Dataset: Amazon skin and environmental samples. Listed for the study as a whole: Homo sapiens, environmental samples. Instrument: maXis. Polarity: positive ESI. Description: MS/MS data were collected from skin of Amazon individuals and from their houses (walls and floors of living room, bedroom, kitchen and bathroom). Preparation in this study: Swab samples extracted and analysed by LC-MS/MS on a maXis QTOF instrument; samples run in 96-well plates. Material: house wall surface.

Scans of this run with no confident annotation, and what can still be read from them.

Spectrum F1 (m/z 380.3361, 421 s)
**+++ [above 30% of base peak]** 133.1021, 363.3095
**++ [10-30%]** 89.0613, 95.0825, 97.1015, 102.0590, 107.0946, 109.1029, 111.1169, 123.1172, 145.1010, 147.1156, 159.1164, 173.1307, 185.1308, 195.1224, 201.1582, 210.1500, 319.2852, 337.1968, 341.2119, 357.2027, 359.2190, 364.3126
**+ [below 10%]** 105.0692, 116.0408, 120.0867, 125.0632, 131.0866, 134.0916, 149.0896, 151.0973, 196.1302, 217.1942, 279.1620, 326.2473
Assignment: [M+NH4]+ of C20H42O5; a weak lead is 3,6,9,12-Tetraoxatetracosan-1-ol, CCCCCCCCCCCCOCCOCCOCCOCCO or something close to it. A better scan would help confirm this.
Peaks:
  363.3095 C20H43O5+
  319.2852 C18H39O4+
  195.1224 C8H19O5+
  159.1164 C12H15+
  151.0973 C6H15O4+
  145.1010 C11H13+
  133.1021 C10H13+
  123.1172 C9H15+
  111.1169 C8H15+
  105.0692 C8H9+
  97.1015 C7H13+
Ranked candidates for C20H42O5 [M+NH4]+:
  69% 3,6,9,12-Tetraoxatetracosan-1-ol, CCCCCCCCCCCCOCCOCCOCCOCCO
  31% none of these

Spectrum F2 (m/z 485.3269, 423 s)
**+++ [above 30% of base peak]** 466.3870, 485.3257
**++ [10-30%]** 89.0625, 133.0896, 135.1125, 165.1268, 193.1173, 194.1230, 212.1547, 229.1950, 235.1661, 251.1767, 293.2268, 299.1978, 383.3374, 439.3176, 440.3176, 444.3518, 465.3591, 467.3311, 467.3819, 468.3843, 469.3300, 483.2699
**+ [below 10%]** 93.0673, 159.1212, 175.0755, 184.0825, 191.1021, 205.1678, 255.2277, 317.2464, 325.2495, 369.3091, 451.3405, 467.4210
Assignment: Best ion formula, uncertain: C30H45O5+.

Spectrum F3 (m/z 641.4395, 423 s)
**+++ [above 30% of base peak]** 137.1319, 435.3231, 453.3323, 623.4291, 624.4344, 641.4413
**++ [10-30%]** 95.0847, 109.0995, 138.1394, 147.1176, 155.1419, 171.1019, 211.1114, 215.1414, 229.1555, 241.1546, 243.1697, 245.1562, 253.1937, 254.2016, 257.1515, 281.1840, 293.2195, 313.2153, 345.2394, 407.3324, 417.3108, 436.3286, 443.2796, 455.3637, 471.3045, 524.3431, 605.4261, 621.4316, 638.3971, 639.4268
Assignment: Mass differences fit H2O to 623.4291, HF to 621.4316. Small ions: 147.1176 C11H15+, 137.1319 C10H17+.

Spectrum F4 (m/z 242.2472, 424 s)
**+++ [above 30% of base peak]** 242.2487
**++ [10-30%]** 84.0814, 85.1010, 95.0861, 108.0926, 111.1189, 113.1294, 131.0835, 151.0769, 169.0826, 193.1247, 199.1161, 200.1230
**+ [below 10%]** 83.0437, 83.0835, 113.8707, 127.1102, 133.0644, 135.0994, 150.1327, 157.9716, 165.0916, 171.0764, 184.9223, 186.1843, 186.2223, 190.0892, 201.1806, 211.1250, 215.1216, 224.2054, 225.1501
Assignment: Best ion formula, uncertain: C15H32NO+. A better scan would help confirm this.

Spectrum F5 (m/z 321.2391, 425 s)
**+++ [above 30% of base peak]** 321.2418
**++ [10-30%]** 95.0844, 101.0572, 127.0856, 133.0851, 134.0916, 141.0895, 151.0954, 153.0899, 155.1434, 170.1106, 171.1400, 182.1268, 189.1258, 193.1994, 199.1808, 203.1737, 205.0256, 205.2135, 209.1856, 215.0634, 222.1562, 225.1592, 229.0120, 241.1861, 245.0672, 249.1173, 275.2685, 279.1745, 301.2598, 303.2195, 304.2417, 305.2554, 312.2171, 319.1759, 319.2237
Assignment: Best ion formula, uncertain: C18H34NaO3+. Another ion of the same compound would help confirm this. Some main peaks are unassigned, so the spectrum may be mixed.

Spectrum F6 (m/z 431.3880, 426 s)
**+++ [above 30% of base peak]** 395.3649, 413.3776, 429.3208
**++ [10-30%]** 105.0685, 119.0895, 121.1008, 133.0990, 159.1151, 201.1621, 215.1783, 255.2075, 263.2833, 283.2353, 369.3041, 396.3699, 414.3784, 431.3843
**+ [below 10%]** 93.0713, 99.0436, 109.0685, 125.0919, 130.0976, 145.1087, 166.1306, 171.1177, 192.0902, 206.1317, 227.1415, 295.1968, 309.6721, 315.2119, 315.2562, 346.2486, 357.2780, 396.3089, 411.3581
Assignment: Ion formula C29H51O2+; adduct and structure open.

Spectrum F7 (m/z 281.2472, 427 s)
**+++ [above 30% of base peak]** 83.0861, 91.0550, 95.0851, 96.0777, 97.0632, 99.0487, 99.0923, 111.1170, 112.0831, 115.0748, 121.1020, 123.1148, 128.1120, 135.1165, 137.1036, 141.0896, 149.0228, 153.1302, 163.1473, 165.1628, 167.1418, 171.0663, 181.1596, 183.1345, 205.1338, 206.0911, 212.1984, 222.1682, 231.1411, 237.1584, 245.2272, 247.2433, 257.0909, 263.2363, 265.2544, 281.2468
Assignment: Ion formula C18H33O2+; adduct and structure open.

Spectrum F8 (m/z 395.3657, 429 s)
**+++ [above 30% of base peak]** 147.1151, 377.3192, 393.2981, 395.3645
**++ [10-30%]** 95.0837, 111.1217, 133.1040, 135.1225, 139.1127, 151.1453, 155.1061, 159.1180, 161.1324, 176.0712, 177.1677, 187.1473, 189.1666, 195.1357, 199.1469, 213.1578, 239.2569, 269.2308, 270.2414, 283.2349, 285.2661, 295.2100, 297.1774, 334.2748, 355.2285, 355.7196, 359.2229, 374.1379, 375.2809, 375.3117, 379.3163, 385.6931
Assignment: Best ion formula, uncertain: C29H47+. A better scan would help confirm this. Some main peaks are unassigned, so the spectrum may be mixed.

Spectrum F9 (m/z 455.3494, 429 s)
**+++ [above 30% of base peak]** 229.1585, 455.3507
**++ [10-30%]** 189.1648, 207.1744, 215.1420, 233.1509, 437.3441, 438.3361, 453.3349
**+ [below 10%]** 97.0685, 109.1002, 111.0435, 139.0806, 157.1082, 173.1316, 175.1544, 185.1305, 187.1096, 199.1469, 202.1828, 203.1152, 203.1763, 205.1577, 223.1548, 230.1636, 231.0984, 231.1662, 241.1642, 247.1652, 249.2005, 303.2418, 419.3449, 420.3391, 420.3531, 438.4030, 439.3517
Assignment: Ion formula C30H47O3+; adduct and structure open. A better scan would help confirm this.

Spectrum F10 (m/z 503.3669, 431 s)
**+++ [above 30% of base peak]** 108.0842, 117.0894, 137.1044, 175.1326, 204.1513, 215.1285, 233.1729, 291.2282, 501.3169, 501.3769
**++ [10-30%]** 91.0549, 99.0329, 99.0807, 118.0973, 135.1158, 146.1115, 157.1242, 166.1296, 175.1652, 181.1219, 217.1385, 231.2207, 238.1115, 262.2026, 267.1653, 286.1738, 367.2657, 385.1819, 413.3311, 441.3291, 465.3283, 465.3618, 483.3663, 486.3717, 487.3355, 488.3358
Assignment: Small ions: 118.0973 C4H12N3O+, 99.0807 C6H11O+, 91.0549 C7H7+.

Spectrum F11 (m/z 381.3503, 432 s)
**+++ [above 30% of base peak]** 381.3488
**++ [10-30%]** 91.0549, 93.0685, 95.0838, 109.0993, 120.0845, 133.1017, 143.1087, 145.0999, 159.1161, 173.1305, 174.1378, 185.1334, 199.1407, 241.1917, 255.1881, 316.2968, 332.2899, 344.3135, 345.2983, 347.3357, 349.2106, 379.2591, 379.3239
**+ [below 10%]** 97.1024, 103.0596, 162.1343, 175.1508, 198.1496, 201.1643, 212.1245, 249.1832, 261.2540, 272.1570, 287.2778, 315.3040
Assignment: Best ion formula, uncertain: C28H45+. A better scan would help confirm this. Some main peaks are unassigned, so the spectrum may be mixed.

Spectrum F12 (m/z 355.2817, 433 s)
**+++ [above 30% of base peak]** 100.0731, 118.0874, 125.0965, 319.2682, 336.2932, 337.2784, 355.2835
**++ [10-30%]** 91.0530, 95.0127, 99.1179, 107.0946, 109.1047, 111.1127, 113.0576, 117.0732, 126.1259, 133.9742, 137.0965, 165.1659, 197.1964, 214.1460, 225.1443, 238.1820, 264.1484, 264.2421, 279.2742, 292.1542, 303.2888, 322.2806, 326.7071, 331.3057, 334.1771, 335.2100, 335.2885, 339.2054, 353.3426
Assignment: Small ions: 137.0965 C9H13O+, 125.0965 C8H13O+, 95.0127 C5H3O2+.

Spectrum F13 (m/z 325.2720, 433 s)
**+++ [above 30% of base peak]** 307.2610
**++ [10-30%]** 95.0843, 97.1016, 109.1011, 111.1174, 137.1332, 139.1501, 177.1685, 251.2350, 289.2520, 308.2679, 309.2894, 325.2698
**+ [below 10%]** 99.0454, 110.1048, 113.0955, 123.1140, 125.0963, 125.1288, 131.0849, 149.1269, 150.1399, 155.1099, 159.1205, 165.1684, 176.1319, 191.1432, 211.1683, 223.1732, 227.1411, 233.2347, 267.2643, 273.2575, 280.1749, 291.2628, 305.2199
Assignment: Ion formula C20H37O3+; adduct and structure open. A better scan would help confirm this.

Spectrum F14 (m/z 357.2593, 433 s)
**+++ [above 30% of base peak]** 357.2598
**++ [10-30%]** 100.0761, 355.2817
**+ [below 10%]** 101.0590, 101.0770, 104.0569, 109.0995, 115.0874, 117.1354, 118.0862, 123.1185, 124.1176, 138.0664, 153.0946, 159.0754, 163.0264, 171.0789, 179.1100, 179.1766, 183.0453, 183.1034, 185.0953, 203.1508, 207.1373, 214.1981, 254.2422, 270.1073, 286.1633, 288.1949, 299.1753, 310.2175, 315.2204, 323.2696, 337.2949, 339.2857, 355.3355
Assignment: Mass differences fit H2S to 323.2696. Small ions: 118.0862 C5H12NO2+, 115.0874 C5H11N2O+, 100.0761 C5H10NO+.

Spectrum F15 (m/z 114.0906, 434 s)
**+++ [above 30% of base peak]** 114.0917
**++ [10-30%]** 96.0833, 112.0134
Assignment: Ion formula C6H12NO+; adduct and structure open.
